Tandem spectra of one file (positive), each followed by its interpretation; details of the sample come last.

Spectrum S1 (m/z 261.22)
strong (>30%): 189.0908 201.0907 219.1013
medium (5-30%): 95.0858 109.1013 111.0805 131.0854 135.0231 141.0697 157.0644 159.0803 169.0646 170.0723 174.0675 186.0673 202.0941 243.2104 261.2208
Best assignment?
By mass alone: 131.0854 C10H11+, 111.0805 C7H11O+, 109.1013 C8H13+, 95.0858 C7H11+. Retention time: 229 s.

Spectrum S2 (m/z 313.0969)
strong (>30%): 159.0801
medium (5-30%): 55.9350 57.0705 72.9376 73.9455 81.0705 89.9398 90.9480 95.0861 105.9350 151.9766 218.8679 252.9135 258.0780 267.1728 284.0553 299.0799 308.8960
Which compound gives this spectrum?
Reads as iron adduct ion (FeC13H23NO4+). A better scan would help confirm this. Retention time: 229 s.

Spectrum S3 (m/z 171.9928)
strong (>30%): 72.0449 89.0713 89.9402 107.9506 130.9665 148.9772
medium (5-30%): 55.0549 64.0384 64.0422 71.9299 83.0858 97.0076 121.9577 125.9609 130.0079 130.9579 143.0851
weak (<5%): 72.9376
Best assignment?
Reads as inorganic or metal-containing ion. Retention time: 230 s.

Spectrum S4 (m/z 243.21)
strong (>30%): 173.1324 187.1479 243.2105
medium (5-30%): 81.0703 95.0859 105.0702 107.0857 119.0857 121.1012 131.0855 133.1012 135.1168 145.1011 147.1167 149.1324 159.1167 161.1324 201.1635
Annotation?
By mass alone: 173.1324 C13H17+, 161.1324 C12H17+, 159.1167 C12H15+, 149.1324 C11H17+, 145.1011 C11H13+, 131.0855 C10H11+, 119.0857 C9H11+, 107.0857 C8H11+, 105.0702 C8H9+, 95.0859 C7H11+, 81.0703 C6H9+. Retention time: 233 s.

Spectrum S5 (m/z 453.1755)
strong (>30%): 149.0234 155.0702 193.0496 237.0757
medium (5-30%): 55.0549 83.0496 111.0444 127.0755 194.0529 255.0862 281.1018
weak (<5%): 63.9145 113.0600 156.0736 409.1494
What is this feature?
By mass alone: 155.0702 C8H11O3+, 127.0755 C7H11O2+, 111.0444 C6H7O2+, 83.0496 C5H7O+. Retention time: 234 s.

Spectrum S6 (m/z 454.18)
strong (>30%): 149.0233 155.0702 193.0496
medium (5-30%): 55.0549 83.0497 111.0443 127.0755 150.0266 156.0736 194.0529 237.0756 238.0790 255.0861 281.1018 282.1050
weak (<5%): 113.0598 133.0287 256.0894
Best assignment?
Ion formula probably C22H29O10+. The selected precursor is its M+1 isotope peak. Retention time: 234 s.

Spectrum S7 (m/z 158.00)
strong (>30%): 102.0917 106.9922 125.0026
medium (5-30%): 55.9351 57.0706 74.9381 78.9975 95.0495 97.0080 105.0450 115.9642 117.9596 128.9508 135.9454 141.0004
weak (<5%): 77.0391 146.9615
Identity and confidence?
Reads as inorganic or metal-containing ion. A better scan would help confirm this. Retention time: 235 s.

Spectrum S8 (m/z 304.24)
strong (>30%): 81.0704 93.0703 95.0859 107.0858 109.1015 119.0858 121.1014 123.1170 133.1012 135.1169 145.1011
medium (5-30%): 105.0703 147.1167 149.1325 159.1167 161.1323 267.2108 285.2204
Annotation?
By mass alone: 161.1323 C12H17+, 159.1167 C12H15+, 149.1325 C11H17+, 145.1011 C11H13+, 119.0858 C9H11+, 109.1015 C8H13+, 107.0858 C8H11+, 105.0703 C8H9+, 95.0859 C7H11+, 93.0703 C7H9+, 81.0704 C6H9+. Retention time: 235 s.

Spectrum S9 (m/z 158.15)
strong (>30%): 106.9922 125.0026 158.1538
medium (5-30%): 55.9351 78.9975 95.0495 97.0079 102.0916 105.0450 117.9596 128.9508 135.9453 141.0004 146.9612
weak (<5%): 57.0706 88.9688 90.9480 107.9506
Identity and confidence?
Not annotated. Retention time: 236 s.

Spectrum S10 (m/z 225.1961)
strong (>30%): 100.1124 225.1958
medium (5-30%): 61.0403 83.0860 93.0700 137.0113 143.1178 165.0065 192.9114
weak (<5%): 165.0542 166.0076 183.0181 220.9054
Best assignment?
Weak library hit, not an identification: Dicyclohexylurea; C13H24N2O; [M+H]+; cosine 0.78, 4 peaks. By mass alone: 143.1178 C7H15N2O+, 100.1124 C6H14N+, 93.0700 C7H9+, 83.0860 C6H11+. Retention time: 240 s.

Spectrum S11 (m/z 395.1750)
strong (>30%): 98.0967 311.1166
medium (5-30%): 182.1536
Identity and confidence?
By mass alone: 98.0967 C6H12N+. Retention time: 241 s.

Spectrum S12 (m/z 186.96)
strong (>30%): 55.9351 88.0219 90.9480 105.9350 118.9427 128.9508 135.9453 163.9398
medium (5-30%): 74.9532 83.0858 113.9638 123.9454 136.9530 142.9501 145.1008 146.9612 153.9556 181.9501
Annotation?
Reads as inorganic or metal-containing ion. Retention time: 241 s.

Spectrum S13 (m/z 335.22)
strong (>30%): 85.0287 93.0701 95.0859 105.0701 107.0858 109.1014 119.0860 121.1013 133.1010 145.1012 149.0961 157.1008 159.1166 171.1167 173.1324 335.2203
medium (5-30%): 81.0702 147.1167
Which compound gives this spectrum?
By mass alone: 173.1324 C13H17+, 171.1167 C13H15+, 159.1166 C12H15+, 149.0961 C10H13O+, 145.1012 C11H13+, 119.0860 C9H11+, 109.1014 C8H13+, 107.0858 C8H11+, 105.0701 C8H9+, 95.0859 C7H11+, 93.0701 C7H9+, 85.0287 C4H5O2+, 81.0702 C6H9+. Retention time: 243 s.

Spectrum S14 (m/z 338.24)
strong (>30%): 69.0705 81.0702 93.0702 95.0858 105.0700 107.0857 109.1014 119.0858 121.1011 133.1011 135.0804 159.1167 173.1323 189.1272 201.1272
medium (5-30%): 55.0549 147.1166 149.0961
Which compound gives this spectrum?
Ion formula probably C20H33O4+. The selected precursor is its M+1 isotope peak. Retention time: 244 s.

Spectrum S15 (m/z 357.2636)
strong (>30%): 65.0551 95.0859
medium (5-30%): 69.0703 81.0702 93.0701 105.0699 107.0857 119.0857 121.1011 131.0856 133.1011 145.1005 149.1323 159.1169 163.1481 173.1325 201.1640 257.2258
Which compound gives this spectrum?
By mass alone: 163.1481 C12H19+, 149.1323 C11H17+, 131.0856 C10H11+, 119.0857 C9H11+, 107.0857 C8H11+, 105.0699 C8H9+, 95.0859 C7H11+, 93.0701 C7H9+, 81.0702 C6H9+, 69.0703 C5H9+. Retention time: 247 s.

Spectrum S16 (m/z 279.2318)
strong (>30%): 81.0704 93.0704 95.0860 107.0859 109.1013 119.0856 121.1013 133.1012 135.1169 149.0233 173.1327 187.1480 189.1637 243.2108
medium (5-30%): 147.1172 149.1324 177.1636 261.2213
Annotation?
By mass alone: 149.1324 C11H17+, 119.0856 C9H11+, 109.1013 C8H13+, 107.0859 C8H11+, 95.0860 C7H11+, 93.0704 C7H9+, 81.0704 C6H9+. Retention time: 248 s.

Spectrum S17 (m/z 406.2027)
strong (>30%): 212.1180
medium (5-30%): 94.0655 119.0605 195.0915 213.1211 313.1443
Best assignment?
By mass alone: 119.0605 C7H7N2+, 94.0655 C6H8N+. Retention time: 248 s.

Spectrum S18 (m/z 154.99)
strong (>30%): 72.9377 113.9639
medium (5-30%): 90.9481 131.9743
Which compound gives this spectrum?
Reads as inorganic or metal-containing ion. Retention time: 249 s.

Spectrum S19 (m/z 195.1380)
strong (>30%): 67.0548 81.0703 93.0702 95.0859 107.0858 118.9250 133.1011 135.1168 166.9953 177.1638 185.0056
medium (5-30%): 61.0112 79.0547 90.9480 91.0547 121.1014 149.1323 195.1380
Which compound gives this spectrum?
By mass alone: 149.1323 C11H17+, 107.0858 C8H11+, 95.0859 C7H11+, 93.0702 C7H9+, 91.0547 C7H7+, 81.0703 C6H9+, 79.0547 C6H7+, 67.0548 C5H7+. Possible markers: 91.0547 (benzyl or tropylium). Retention time: 251 s.

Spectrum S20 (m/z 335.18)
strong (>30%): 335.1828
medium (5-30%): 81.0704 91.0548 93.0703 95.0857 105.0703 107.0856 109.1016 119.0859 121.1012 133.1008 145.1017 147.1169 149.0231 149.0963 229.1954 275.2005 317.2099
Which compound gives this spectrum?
By mass alone: 149.0963 C10H13O+, 145.1017 C11H13+, 119.0859 C9H11+, 109.1016 C8H13+, 107.0856 C8H11+, 105.0703 C8H9+, 95.0857 C7H11+, 93.0703 C7H9+, 91.0548 C7H7+, 81.0704 C6H9+. Possible markers: 91.0548 (benzyl or tropylium). Retention time: 253 s.

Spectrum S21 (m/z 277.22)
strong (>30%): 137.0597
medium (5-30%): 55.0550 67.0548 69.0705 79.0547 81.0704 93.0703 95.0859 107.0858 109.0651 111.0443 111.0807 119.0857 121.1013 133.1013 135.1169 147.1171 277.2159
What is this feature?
By mass alone: 69.0705 C5H9+, 67.0548 C5H7+. Retention time: 253 s.

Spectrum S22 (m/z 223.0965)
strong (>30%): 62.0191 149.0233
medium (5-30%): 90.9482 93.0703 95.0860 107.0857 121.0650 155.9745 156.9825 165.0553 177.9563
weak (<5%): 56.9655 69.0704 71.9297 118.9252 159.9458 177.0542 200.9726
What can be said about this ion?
By mass alone: 121.0650 C8H9O+, 107.0857 C8H11+, 95.0860 C7H11+, 93.0703 C7H9+. Retention time: 253 s.

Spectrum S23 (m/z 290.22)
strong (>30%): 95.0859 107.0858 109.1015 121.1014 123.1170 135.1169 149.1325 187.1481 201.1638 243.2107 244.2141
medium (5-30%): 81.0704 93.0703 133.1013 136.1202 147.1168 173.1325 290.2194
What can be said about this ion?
Composition C19H29O2+; not identified further. The selected precursor is its M+1 isotope peak. Retention time: 254 s.

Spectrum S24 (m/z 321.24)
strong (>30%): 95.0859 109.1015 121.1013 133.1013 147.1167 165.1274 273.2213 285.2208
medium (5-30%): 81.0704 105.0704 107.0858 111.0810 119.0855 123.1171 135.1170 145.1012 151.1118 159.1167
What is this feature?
By mass alone: 119.0855 C9H11+, 111.0810 C7H11O+, 109.1015 C8H13+, 107.0858 C8H11+, 105.0704 C8H9+, 95.0859 C7H11+, 81.0704 C6H9+. Retention time: 254 s.

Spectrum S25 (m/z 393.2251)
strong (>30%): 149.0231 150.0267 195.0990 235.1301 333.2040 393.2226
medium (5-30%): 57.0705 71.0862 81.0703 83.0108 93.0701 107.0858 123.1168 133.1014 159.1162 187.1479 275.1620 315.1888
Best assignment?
By mass alone: 107.0858 C8H11+, 93.0701 C7H9+, 81.0703 C6H9+, 71.0862 C5H11+, 57.0705 C4H9+. Retention time: 254 s.

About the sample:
Source: Euphorbiaceae
Mass spectrometer: Q-Exactive Plus
Preparation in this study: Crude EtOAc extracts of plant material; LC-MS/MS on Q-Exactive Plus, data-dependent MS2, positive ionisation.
Extract: ethyl acetate
Material: plant crude extract
Method: Q-Exactive Plus, ddMS2, positive mode
Setting: New Caledonia
Study: New Caledonian Euphorbiaceae part2
Repository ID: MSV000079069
